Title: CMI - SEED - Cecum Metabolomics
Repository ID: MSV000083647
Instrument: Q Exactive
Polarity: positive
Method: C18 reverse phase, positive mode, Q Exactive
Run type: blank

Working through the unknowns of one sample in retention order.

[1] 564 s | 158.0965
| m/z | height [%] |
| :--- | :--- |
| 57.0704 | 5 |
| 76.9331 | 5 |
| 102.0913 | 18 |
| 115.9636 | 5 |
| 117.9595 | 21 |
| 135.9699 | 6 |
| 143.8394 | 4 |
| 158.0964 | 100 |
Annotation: Reads as inorganic or metal-containing ion. A better scan would help confirm this. Confidence 0.78.

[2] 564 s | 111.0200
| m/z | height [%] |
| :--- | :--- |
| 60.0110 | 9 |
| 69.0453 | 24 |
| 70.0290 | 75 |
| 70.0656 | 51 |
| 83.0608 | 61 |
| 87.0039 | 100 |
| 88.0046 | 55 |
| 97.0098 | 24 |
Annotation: No formula scored well. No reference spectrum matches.

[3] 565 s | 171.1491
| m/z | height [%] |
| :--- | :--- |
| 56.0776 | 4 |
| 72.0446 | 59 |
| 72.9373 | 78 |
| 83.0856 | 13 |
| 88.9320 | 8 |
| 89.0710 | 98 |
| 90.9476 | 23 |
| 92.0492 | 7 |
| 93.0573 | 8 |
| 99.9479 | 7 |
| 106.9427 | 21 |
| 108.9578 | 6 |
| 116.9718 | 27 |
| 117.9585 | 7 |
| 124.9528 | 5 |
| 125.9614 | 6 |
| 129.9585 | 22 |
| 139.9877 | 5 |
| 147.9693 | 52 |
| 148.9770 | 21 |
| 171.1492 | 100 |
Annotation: Ion formula C9H19N2O+; adduct and structure open. A better scan would help confirm this.

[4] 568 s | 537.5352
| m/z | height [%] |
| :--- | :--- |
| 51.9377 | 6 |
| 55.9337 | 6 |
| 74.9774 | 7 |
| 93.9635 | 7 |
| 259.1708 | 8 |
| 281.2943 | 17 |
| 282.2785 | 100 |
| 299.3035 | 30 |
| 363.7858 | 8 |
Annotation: Ion formula C34H69N2O2+; adduct and structure open. A better scan would help confirm this. Confidence 0.97.
Candidates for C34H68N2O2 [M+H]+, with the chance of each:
N-[2-(hexadecanoylamino)ethyl]hexadecanamide, CCCCCCCCCCCCCCCC(=O)NCCNC(=O)CCCCCCCCCCCCCCC 42%
2-hexyl-N-[2-(2-hexyldecanoylamino)ethyl]decanamide, CCCCCCCCC(CCCCCC)C(=O)NCCNC(=O)C(CCCCCC)CCCCCCCC 16%
2-pentyl-N-[2-(2-pentylundecanoylamino)ethyl]undecanamide, CCCCCCCCCC(CCCCC)C(=O)NCCNC(=O)C(CCCCC)CCCCCCCCC 4%
not listed 38%
Assigned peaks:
282.2785 = C18H36NO+
281.2943 = C18H37N2+

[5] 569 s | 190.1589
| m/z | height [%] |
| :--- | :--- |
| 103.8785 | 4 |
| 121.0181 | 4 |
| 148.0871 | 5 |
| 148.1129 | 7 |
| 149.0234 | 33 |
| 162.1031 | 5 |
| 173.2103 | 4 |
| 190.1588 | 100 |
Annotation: Ion formula C13H20N+; adduct and structure open. A better scan would help confirm this.

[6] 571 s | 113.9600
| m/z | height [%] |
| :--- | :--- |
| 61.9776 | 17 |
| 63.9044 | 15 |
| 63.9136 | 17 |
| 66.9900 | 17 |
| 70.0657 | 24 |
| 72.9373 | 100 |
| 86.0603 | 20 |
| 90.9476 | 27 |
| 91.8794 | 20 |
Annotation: Reads as inorganic or metal-containing ion. Confidence 0.80.

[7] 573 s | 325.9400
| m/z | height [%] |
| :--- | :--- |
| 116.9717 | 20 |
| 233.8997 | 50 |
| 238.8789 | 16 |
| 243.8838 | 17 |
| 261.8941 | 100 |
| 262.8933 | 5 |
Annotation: Reads as inorganic or metal-containing ion. Confidence 0.80.

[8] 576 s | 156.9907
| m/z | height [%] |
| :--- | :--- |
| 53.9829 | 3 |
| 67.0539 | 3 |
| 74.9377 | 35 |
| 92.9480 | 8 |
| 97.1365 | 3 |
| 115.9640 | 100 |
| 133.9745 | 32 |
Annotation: Reads as inorganic or metal-containing ion. Confidence 0.80.

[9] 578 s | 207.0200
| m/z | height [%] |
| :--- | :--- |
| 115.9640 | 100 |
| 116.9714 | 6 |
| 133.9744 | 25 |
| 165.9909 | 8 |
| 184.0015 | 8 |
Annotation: Reads as inorganic or metal-containing ion. A better scan would help confirm this. Confidence 0.78.

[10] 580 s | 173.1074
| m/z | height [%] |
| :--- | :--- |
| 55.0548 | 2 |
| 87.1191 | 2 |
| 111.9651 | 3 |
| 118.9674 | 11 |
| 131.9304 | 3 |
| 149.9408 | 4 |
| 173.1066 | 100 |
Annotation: Ion formula C11H13N2+; adduct and structure open. A better scan would help confirm this.

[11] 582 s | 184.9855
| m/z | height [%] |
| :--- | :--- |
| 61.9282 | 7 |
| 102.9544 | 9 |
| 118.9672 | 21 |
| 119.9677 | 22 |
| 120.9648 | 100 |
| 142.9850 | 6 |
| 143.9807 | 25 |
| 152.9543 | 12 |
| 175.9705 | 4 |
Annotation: Reads as inorganic or metal-containing ion. Confidence 0.80.

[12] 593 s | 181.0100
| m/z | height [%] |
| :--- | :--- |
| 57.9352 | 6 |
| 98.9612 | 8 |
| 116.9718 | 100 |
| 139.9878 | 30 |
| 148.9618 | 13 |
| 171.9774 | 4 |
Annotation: Reads as inorganic or metal-containing ion. Confidence 0.80.

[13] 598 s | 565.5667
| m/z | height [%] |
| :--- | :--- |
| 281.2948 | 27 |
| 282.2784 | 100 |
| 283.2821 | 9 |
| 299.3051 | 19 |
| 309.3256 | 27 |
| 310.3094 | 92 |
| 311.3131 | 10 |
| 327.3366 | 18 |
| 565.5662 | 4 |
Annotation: [M+H]+ of C36H72N2O2; probably N-[2-(hexadecanoylamino)ethyl]octadecanamide, CCCCCCCCCCCCCCCCCC(=O)NCCNC(=O)CCCCCCCCCCCCCCC or a near isomer. Likely class: Fatty Acyls. Confidence 0.73.
Candidates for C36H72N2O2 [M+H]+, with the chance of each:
N-[2-(hexadecanoylamino)ethyl]octadecanamide, CCCCCCCCCCCCCCCCCC(=O)NCCNC(=O)CCCCCCCCCCCCCCC 73%
not listed 27%
Assigned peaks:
565.5662 = C36H73N2O2+ (precursor)
327.3366 = C20H43N2O+
310.3094 = C20H40NO+
309.3256 = C20H41N2+
299.3051 = C18H39N2O+
282.2784 = C18H36NO+
281.2948 = C18H37N2+

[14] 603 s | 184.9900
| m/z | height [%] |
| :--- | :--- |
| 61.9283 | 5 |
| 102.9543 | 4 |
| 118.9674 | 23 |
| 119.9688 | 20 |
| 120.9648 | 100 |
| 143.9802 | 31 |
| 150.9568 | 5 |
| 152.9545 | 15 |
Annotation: Reads as inorganic or metal-containing ion. Confidence 0.80.

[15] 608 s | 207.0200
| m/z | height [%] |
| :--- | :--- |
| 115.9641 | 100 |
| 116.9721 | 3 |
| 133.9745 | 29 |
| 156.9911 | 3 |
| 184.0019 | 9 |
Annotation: Reads as inorganic or metal-containing ion. A better scan would help confirm this. Confidence 0.78.

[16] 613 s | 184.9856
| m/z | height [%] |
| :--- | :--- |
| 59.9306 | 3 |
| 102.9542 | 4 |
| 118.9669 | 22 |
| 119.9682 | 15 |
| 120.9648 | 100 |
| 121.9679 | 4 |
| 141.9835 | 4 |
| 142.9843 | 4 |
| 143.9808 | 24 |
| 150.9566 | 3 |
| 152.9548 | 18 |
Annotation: Reads as inorganic or metal-containing ion. Confidence 0.80.
